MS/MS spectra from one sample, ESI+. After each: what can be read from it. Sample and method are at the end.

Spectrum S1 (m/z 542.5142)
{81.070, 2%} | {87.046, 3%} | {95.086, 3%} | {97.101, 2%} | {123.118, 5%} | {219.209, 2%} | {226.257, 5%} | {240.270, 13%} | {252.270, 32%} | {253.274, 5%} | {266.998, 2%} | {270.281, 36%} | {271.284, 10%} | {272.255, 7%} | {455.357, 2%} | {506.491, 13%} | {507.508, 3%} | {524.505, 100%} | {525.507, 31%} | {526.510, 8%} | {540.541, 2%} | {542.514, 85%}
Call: Ion C33H68NO4+, likely [M+H]+ of C33H67NO4; structure open. RT 9.4 min.

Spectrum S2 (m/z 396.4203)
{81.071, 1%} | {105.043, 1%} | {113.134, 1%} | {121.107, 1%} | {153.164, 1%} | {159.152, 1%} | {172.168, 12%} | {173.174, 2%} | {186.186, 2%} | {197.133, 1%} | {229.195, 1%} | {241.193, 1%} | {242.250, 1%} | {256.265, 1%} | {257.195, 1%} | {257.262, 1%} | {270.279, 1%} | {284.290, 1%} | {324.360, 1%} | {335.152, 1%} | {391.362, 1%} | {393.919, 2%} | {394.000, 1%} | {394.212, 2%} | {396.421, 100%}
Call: Tentative composition C26H54NO+. A better scan would help confirm this. RT 9.4 min.

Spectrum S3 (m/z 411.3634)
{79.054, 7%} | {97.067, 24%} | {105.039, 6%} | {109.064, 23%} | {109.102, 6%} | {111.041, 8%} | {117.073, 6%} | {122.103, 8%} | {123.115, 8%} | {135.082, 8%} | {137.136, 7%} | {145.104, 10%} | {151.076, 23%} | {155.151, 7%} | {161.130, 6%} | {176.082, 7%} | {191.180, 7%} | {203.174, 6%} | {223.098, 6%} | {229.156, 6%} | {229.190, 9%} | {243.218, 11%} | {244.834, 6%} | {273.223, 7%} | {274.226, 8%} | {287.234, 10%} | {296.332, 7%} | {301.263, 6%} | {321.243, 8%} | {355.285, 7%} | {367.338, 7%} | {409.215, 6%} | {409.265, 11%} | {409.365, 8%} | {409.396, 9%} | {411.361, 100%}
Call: Tentative composition C29H47O+. A better scan would help confirm this. RT 9.4 min.

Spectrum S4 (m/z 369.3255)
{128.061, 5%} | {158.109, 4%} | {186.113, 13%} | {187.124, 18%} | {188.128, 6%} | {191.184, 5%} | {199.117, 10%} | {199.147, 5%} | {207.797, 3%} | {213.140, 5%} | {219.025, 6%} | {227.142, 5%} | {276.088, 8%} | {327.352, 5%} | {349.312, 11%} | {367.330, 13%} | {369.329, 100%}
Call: Tentative composition C25H41N2+. A better scan would help confirm this. RT 9.4 min.

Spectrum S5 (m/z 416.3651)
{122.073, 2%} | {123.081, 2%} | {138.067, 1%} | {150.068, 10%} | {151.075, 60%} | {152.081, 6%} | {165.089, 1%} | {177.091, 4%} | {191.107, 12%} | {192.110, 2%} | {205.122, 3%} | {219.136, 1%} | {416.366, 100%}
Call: Candidate ion formulas, none certain: C24H51NO2P+ 0.13. RT 9.4 min.

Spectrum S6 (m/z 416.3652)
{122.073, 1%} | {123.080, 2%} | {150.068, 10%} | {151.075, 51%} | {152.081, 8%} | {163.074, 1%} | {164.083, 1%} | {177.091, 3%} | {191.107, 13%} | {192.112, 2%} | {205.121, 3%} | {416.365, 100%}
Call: Candidate ion formulas, none certain: C24H51NO2P+ 0.14. RT 9.4 min.

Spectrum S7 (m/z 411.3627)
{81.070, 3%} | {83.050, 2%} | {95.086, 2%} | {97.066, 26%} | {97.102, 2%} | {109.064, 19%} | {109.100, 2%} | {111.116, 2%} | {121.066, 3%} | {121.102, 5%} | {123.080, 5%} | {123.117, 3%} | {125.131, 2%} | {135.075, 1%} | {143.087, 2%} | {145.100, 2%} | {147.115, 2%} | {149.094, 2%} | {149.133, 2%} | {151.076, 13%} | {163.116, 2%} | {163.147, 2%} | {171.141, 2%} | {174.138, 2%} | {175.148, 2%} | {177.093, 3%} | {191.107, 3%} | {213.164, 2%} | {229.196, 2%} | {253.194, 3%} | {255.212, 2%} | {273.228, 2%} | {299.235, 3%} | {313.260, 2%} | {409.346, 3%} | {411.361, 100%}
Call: The ion is C29H47O+. A better scan would help confirm this. RT 9.4 min.

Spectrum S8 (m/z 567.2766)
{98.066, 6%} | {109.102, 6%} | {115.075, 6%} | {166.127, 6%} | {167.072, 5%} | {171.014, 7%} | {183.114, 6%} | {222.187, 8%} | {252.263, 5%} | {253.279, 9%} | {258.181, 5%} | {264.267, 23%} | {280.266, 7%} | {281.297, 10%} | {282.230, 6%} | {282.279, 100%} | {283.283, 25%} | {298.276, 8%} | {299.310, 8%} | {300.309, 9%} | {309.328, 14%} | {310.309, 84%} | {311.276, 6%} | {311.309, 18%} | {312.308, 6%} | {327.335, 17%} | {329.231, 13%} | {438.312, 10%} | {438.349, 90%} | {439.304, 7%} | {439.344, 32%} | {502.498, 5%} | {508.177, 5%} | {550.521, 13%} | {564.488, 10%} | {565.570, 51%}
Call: Tentative composition C27H44NaO11+. This spectrum alone may not be enough to confirm it. Some main peaks are unassigned, so the spectrum may be mixed. RT 9.4 min.

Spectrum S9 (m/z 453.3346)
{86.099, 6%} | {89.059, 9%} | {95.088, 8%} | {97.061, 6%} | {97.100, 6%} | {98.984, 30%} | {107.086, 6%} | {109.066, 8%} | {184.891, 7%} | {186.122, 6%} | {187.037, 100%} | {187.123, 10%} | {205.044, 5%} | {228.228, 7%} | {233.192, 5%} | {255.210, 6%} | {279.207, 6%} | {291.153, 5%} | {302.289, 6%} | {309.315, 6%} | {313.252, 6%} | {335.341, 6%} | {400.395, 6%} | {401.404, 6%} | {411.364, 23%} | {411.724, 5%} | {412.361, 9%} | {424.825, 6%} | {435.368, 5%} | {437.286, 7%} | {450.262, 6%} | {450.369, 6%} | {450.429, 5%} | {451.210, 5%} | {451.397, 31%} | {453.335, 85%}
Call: Tentative composition C30H45O3+. A better scan would help confirm this. Some main peaks are unassigned, so the spectrum may be mixed. RT 9.4 min.

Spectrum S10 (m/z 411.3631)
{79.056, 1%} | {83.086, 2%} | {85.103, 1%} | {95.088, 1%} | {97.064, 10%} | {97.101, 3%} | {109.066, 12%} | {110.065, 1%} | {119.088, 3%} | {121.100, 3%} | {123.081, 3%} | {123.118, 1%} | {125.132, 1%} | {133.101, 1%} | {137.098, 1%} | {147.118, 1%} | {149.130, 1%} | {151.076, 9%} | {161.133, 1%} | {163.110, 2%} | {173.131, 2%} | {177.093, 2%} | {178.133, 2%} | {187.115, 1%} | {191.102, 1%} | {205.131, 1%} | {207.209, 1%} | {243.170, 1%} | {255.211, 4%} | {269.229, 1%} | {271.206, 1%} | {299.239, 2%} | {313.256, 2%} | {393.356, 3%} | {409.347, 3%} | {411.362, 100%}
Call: Tentative composition C29H47O+. A better scan would help confirm this. RT 9.4 min.
Peaks: 411.362 C29H47O+ (precursor); 271.206 C19H27O+; 255.211 C19H27+; 161.133 C12H17+; 133.101 C10H13+; 125.132 C9H17+; 123.081 C8H11O+; 121.100 C9H13+; 109.066 C7H9O+; 97.101 C7H13+; 97.064 C6H9O+; 83.086 C6H11+
Chance of each structure for C29H46O [M+H]+: Stigmasta-4,22-dien-3-one, CCC(C=CC(C)C1CCC2C3CCC4=CC(=O)CCC4(C)C3CCC12C)C(C)C, p=0.15; CC(C)=C(C)CCC(C)C1CCC2C3C(C)CC4=CC(=O)CCC4(C)C3CCC12C, p=0.03; something else, p=0.82

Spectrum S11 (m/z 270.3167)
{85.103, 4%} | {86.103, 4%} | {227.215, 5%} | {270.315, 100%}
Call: The ion is C18H40N+. A better scan would help confirm this. RT 9.5 min.

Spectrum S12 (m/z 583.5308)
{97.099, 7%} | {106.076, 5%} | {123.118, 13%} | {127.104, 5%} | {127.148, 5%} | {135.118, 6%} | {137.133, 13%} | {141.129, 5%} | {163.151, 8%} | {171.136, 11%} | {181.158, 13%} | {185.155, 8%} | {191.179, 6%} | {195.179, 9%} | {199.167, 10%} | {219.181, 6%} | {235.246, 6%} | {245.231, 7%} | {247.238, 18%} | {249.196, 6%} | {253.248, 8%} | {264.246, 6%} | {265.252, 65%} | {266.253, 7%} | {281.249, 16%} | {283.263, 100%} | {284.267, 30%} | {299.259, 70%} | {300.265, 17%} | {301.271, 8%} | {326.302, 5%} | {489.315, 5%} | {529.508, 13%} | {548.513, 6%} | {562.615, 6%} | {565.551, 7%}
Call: Ion C36H71O5+, likely [M+H]+ of C36H70O5; structure open. Class: Fatty Acyls. A better scan would help confirm this. RT 9.5 min.
Peaks: 299.259 C18H35O3+; 283.263 C18H35O2+; 281.249 C18H33O2+; 265.252 C18H33O+; 191.179 C14H23+; 181.158 C12H21O+; 137.133 C10H17+; 127.148 C9H19+
Chance of each structure for C36H70O5 [M+H]+: 12-(12-hydroxyoctadecanoyloxy)octadecanoic acid, CCCCCCC(O)CCCCCCCCCCC(=O)OC(CCCCCC)CCCCCCCCCCC(=O)O, p=0.11; 12-(7-hydroxyoctadecanoyloxy)octadecanoic acid, CCCCCCCCCCCC(O)CCCCCC(=O)OC(CCCCCC)CCCCCCCCCCC(=O)O, p=0.05; something else, p=0.84

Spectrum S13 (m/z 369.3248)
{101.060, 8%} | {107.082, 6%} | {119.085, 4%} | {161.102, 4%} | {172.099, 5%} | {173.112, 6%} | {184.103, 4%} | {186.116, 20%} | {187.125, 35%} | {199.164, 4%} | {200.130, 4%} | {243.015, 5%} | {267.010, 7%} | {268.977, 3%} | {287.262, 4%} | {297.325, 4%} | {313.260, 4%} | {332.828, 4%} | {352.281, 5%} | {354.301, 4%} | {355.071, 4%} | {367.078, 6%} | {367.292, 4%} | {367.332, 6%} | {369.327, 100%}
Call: By mass alone: 119.085 C9H11+, 107.082 C3H11N2O2+, 101.060 C5H9O2+. RT 9.5 min.

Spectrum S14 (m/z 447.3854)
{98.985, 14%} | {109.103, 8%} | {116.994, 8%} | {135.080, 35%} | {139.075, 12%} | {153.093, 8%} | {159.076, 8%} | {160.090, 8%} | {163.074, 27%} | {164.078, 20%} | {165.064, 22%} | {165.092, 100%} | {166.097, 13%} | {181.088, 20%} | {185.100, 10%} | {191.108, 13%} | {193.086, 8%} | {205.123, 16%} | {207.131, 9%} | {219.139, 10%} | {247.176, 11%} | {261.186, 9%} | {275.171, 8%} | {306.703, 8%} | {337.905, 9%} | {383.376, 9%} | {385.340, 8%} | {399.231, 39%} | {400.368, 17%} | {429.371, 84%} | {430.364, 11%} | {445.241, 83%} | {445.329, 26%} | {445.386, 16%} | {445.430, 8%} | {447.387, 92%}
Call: By mass alone: 159.076 C6H11N2O3+, 135.080 C9H11O+. RT 9.5 min.

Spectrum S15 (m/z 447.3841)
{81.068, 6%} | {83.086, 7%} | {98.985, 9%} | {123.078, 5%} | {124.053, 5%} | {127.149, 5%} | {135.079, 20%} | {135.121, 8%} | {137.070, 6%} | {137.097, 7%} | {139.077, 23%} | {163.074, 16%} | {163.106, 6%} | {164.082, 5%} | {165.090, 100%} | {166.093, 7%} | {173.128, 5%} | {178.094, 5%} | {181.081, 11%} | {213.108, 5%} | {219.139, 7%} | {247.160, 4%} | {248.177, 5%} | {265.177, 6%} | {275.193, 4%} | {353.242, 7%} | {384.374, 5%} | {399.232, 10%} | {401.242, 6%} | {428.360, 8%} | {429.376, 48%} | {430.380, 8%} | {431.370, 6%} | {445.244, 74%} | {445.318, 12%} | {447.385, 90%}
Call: The ion is C29H51O3+. A better scan would help confirm this. RT 9.5 min.

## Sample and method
Organism: Homo sapiens
Mass spectrometer: maXis
Study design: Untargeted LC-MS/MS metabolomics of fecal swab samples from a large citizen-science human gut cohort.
Material: feces
Extract: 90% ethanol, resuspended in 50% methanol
Clinical group: unhealthy (not otherwise specified)
Dataset: AmericanGut3K dataset
